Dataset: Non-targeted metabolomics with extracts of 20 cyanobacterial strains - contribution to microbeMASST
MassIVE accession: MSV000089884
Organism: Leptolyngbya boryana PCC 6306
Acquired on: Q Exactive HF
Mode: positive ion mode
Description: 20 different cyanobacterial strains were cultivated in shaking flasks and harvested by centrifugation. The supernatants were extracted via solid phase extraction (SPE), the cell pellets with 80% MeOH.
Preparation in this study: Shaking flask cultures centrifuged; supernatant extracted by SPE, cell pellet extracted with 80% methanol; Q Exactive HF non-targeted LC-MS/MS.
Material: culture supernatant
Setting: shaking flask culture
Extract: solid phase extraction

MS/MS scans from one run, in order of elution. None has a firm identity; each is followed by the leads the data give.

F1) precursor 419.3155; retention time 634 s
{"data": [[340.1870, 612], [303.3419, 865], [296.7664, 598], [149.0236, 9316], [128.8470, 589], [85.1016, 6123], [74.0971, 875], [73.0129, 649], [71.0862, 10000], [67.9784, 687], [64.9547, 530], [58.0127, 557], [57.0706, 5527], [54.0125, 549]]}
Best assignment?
Tentative formulas, best first: C26H43O4+ (score 0.79, explains 46%). If right, neutral C26H42O4, [M+H]+. Under C26H43O4+: fragment formulas: 149.0236 C8H5O3+, 85.1016 C6H13+, 71.0862 C5H11+, 57.0706 C4H9+.

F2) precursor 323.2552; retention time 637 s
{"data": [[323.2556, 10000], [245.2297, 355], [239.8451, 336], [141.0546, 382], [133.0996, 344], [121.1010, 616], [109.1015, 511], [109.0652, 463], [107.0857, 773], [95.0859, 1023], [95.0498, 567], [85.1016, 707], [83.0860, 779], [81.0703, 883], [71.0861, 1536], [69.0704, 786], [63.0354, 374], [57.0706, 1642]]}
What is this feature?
Low-mass fragments fit 109.1015 C8H13+, 109.0652 C7H9O+, 107.0857 C8H11+, 95.0859 C7H11+, 95.0498 C6H7O+, 85.1016 C6H13+, 83.0860 C6H11+, 81.0703 C6H9+, 71.0861 C5H11+, 69.0704 C5H9+.

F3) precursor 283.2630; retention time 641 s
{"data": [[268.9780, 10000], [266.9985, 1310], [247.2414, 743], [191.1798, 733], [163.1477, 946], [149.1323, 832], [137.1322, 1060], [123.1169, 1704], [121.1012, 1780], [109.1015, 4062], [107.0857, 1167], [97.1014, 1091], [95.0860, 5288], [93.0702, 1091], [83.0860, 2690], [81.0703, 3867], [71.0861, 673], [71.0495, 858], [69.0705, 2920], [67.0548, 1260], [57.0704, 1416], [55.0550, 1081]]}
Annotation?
C18H35O2+; most likely C18H34O2 as [M+H]+. No structure assigned.
Peaks:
- 55.0550 C4H7+
- 57.0704 C4H9+
- 67.0548 C5H7+
- 69.0705 C5H9+
- 71.0495 C4H7O+
- 71.0861 C5H11+
- 81.0703 C6H9+
- 83.0860 C6H11+
- 93.0702 C7H9+
- 95.0860 C7H11+
- 97.1014 C7H13+
- 107.0857 C8H11+
- 109.1015 C8H13+
- 121.1012 C9H13+
- 123.1169 C9H15+
- 137.1322 C10H17+
- 149.1323 C11H17+

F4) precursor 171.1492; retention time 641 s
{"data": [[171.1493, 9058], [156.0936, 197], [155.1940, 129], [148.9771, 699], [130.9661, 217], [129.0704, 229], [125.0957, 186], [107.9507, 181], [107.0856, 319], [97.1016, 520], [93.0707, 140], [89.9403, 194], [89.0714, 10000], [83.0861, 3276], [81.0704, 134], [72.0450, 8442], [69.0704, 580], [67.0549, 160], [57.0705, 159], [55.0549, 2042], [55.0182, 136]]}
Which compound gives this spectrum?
C9H19N2O+; most likely C9H18N2O as [M+H]+. No structure assigned.
Possible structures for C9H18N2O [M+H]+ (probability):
- 0.28 3-Cyclohexyl-1,1-dimethylurea, CN(C)C(=O)NC1CCCCC1
- 0.72 other
Peaks:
- 55.0549 C4H7+
- 69.0704 C5H9+
- 72.0450 C3H6NO+
- 83.0861 C6H11+
- 89.0714 C3H9N2O+
- 97.1016 C7H13+
- 171.1493 C9H19N2O+ precursor

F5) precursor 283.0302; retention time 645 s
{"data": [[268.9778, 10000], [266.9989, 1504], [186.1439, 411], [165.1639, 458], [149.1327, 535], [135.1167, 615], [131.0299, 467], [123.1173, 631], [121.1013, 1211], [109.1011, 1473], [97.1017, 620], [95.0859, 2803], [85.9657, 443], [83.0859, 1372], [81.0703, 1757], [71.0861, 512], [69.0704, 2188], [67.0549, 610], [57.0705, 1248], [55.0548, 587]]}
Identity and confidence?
Low-mass fragments fit 81.0703 C6H9+, 71.0861 C5H11+, 69.0704 C5H9+, 67.0549 C5H7+, 57.0705 C4H9+, 55.0548 C4H7+.

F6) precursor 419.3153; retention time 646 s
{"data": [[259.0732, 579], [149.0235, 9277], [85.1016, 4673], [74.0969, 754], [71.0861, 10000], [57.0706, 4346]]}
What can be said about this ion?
Tentative formulas, best first: C26H43O4+ (score 0.83, explains 69%). If right, neutral C26H42O4, [M+H]+. Under C26H43O4+: fragment formulas: 149.0235 C8H5O3+, 85.1016 C6H13+, 71.0861 C5H11+, 57.0706 C4H9+. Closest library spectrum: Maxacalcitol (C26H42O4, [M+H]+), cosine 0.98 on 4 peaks; too weak to name it.

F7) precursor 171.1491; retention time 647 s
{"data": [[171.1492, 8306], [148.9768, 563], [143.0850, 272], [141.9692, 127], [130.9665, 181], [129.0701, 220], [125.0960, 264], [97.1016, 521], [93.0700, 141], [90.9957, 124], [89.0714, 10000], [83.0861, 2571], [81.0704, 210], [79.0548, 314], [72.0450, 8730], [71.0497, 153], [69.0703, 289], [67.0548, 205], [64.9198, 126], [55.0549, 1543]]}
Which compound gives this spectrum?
C9H19N2O+; most likely C9H18N2O as [M+H]+. No structure assigned.
Possible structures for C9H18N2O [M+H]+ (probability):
- 0.28 3-Cyclohexyl-1,1-dimethylurea, CN(C)C(=O)NC1CCCCC1
- 0.72 other
Peaks:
- 55.0549 C4H7+
- 72.0450 C3H6NO+
- 83.0861 C6H11+
- 89.0714 C3H9N2O+
- 97.1016 C7H13+
- 171.1492 C9H19N2O+ precursor

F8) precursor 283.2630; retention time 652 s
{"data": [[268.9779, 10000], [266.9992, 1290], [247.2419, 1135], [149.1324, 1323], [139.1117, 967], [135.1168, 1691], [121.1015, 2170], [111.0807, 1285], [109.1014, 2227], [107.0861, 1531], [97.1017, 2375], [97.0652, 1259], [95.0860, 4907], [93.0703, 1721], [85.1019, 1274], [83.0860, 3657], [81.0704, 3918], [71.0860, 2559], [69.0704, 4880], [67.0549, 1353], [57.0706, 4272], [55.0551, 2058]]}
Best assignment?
Composition C18H35O2+; not identified further.
Peaks:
- 55.0551 C4H7+
- 57.0706 C4H9+
- 67.0549 C5H7+
- 69.0704 C5H9+
- 71.0860 C5H11+
- 81.0704 C6H9+
- 83.0860 C6H11+
- 85.1019 C6H13+
- 93.0703 C7H9+
- 95.0860 C7H11+
- 97.0652 C6H9O+
- 97.1017 C7H13+
- 107.0861 C8H11+
- 109.1014 C8H13+
- 111.0807 C7H11O+
- 121.1015 C9H13+
- 135.1168 C10H15+
- 139.1117 C9H15O+
- 149.1324 C11H17+
- 247.2419 C18H31+

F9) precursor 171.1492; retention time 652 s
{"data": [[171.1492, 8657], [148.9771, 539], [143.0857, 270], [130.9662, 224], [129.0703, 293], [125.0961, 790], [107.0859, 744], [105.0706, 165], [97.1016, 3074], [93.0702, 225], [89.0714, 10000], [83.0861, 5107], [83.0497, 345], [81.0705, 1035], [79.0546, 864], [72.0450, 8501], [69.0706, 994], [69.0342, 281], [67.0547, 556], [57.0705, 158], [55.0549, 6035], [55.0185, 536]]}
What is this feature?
C9H19N2O+; most likely C9H18N2O as [M+H]+. No structure assigned.
Possible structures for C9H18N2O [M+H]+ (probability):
- 0.48 3-Cyclohexyl-1,1-dimethylurea, CN(C)C(=O)NC1CCCCC1
- 0.52 other
Peaks:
- 55.0185 C3H3O+
- 55.0549 C4H7+
- 67.0547 C5H7+
- 69.0706 C5H9+
- 72.0450 C3H6NO+
- 79.0546 C6H7+
- 81.0705 C6H9+
- 83.0861 C6H11+
- 89.0714 C3H9N2O+
- 97.1016 C7H13+
- 107.0859 C8H11+
- 125.0961 C8H13O+
- 171.1492 C9H19N2O+ precursor

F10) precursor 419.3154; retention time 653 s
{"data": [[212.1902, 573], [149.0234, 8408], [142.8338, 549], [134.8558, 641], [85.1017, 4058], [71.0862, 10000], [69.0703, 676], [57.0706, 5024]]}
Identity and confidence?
Low-mass fragments fit 149.0234 C8H5O3+, 85.1017 C6H13+, 71.0862 C5H11+, 69.0703 C5H9+.

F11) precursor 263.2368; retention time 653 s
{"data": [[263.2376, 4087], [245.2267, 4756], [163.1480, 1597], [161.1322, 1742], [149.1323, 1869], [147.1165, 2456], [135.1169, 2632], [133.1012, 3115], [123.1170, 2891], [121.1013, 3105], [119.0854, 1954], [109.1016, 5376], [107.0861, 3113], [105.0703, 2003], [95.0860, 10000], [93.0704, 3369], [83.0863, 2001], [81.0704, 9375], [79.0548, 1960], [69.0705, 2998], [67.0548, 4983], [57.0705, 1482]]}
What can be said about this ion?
Composition C18H31O+; not identified further. Class: Fatty Acyls.
Peaks:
- 57.0705 C4H9+
- 67.0548 C5H7+
- 69.0705 C5H9+
- 79.0548 C6H7+
- 81.0704 C6H9+
- 83.0863 C6H11+
- 93.0704 C7H9+
- 95.0860 C7H11+
- 105.0703 C8H9+
- 107.0861 C8H11+
- 109.1016 C8H13+
- 119.0854 C9H11+
- 121.1013 C9H13+
- 123.1170 C9H15+
- 133.1012 C10H13+
- 135.1169 C10H15+
- 147.1165 C11H15+
- 149.1323 C11H17+
- 161.1322 C12H17+
- 163.1480 C12H19+
- 245.2267 C18H29+
- 263.2376 C18H31O+ precursor

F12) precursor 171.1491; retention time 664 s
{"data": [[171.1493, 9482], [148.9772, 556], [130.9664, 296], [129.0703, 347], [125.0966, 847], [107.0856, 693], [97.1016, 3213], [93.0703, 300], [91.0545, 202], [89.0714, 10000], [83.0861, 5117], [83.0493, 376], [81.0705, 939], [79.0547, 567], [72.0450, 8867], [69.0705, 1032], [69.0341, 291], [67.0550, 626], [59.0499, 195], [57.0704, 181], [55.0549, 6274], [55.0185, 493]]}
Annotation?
C9H19N2O+; most likely C9H18N2O as [M+H]+. No structure assigned.
Possible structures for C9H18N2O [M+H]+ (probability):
- 0.48 3-Cyclohexyl-1,1-dimethylurea, CN(C)C(=O)NC1CCCCC1
- 0.52 other
Peaks:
- 55.0185 C3H3O+
- 55.0549 C4H7+
- 67.0550 C5H7+
- 69.0705 C5H9+
- 72.0450 C3H6NO+
- 79.0547 C6H7+
- 81.0705 C6H9+
- 83.0861 C6H11+
- 89.0714 C3H9N2O+
- 97.1016 C7H13+
- 107.0856 C8H11+
- 125.0966 C8H13O+
- 171.1493 C9H19N2O+ precursor

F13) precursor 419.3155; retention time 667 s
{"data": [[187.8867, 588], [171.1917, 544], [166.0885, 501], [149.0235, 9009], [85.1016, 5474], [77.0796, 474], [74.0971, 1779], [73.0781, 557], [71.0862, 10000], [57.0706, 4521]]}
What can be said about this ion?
Low-mass fragments fit 149.0235 C8H5O3+, 85.1016 C6H13+, 74.0971 C4H12N+, 71.0862 C5H11+.

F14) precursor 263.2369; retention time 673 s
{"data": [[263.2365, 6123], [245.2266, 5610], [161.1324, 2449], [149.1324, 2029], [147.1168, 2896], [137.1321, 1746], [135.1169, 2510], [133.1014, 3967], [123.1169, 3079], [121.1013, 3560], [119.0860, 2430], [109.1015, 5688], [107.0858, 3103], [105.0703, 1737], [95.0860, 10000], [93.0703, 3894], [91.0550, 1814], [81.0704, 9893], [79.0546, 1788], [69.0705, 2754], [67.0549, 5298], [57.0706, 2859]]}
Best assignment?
Composition C18H31O+; not identified further. Class: Fatty Acyls.
Peaks:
- 57.0706 C4H9+
- 67.0549 C5H7+
- 69.0705 C5H9+
- 79.0546 C6H7+
- 81.0704 C6H9+
- 91.0550 C7H7+
- 93.0703 C7H9+
- 95.0860 C7H11+
- 105.0703 C8H9+
- 107.0858 C8H11+
- 109.1015 C8H13+
- 119.0860 C9H11+
- 121.1013 C9H13+
- 123.1169 C9H15+
- 133.1014 C10H13+
- 135.1169 C10H15+
- 137.1321 C10H17+
- 147.1168 C11H15+
- 149.1324 C11H17+
- 161.1324 C12H17+
- 245.2266 C18H29+
- 263.2365 C18H31O+ precursor

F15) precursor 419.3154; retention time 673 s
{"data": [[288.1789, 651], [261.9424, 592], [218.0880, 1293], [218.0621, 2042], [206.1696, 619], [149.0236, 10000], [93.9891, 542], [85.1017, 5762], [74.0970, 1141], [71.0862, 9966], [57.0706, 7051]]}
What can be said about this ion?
Low-mass fragments fit 85.1017 C6H13+, 74.0970 C4H12N+, 71.0862 C5H11+.

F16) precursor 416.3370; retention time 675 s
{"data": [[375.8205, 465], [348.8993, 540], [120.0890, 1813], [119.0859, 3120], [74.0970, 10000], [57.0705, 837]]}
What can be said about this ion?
Ion formula probably C23H46NO5+.
Peaks:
- 57.0705 C4H9+
- 74.0970 C4H12N+
- 119.0859 C9H11+

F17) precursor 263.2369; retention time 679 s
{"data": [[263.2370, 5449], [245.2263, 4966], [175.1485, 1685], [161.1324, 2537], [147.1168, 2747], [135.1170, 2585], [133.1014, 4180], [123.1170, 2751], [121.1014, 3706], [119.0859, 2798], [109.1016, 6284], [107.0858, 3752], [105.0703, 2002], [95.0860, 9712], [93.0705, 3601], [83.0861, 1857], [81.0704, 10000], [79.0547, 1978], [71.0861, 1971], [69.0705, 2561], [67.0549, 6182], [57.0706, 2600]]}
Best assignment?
Composition C18H31O+; not identified further. Class: Fatty Acyls.
Peaks:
- 57.0706 C4H9+
- 67.0549 C5H7+
- 69.0705 C5H9+
- 71.0861 C5H11+
- 79.0547 C6H7+
- 81.0704 C6H9+
- 83.0861 C6H11+
- 93.0705 C7H9+
- 95.0860 C7H11+
- 105.0703 C8H9+
- 107.0858 C8H11+
- 109.1016 C8H13+
- 119.0859 C9H11+
- 121.1014 C9H13+
- 123.1170 C9H15+
- 133.1014 C10H13+
- 135.1170 C10H15+
- 147.1168 C11H15+
- 161.1324 C12H17+
- 175.1485 C13H19+
- 245.2263 C18H29+
- 263.2370 C18H31O+ precursor

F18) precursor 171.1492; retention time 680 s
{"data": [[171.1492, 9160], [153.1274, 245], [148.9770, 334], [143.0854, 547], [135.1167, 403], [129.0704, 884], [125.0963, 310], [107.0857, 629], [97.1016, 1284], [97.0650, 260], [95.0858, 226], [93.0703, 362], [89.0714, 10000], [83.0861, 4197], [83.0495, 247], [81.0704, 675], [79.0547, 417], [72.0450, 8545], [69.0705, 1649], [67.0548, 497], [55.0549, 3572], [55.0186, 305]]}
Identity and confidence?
C9H19N2O+; most likely C9H18N2O as [M+H]+. No structure assigned.
Possible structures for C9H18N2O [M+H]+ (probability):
- 0.48 3-Cyclohexyl-1,1-dimethylurea, CN(C)C(=O)NC1CCCCC1
- 0.52 other
Peaks:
- 55.0549 C4H7+
- 67.0548 C5H7+
- 69.0705 C5H9+
- 72.0450 C3H6NO+
- 79.0547 C6H7+
- 81.0704 C6H9+
- 83.0861 C6H11+
- 89.0714 C3H9N2O+
- 97.1016 C7H13+
- 107.0857 C8H11+
- 171.1492 C9H19N2O+ precursor

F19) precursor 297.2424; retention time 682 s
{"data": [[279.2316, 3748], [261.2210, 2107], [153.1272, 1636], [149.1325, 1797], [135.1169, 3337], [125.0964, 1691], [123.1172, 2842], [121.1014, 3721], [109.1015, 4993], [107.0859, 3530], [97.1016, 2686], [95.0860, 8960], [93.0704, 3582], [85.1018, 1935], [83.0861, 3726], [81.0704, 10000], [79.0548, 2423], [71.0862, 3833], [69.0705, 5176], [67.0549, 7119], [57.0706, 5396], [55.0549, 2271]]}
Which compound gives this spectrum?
Tentatively the lipid FA 18:1;O2 (C18H34O4, [M+H-H2O]+).
Peaks:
- 55.0549 C4H7+
- 57.0706 C4H9+
- 67.0549 C5H7+
- 69.0705 C5H9+
- 71.0862 C5H11+
- 79.0548 C6H7+
- 81.0704 C6H9+
- 83.0861 C6H11+
- 85.1018 C6H13+
- 93.0704 C7H9+
- 95.0860 C7H11+
- 97.1016 C7H13+
- 107.0859 C8H11+
- 109.1015 C8H13+
- 121.1014 C9H13+
- 123.1172 C9H15+
- 125.0964 C8H13O+
- 135.1169 C10H15+
- 149.1325 C11H17+
- 153.1272 C10H17O+

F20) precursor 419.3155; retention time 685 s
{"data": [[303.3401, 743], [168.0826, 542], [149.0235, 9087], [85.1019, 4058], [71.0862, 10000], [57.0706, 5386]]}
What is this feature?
Low-mass fragments fit 149.0235 C8H5O3+, 71.0862 C5H11+.

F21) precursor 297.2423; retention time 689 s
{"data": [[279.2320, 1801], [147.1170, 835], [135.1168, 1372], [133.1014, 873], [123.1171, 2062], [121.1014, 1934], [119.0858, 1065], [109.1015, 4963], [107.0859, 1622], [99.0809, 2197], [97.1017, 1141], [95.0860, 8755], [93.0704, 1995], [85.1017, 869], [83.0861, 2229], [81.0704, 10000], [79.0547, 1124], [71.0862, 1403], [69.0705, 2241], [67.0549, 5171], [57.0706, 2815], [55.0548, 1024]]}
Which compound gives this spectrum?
Tentatively the lipid FA 18:1;O2 (C18H34O4, [M+H-H2O]+).
Peaks:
- 55.0548 C4H7+
- 57.0706 C4H9+
- 67.0549 C5H7+
- 69.0705 C5H9+
- 71.0862 C5H11+
- 79.0547 C6H7+
- 81.0704 C6H9+
- 83.0861 C6H11+
- 85.1017 C6H13+
- 93.0704 C7H9+
- 95.0860 C7H11+
- 97.1017 C7H13+
- 99.0809 C6H11O+
- 107.0859 C8H11+
- 109.1015 C8H13+
- 119.0858 C9H11+
- 121.1014 C9H13+
- 123.1171 C9H15+
- 133.1014 C10H13+
- 135.1168 C10H15+
- 147.1170 C11H15+
- 279.2320 C18H31O2+

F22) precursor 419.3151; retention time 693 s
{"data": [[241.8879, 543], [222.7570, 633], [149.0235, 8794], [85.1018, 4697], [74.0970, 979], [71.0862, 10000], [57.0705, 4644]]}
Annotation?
Tentative formulas, best first: C26H43O4+ (score 0.71, explains 64%). If right, neutral C26H42O4, [M+H]+. Under C26H43O4+: assigned ions: 149.0235 C8H5O3+, 85.1018 C6H13+, 71.0862 C5H11+, 57.0705 C4H9+.
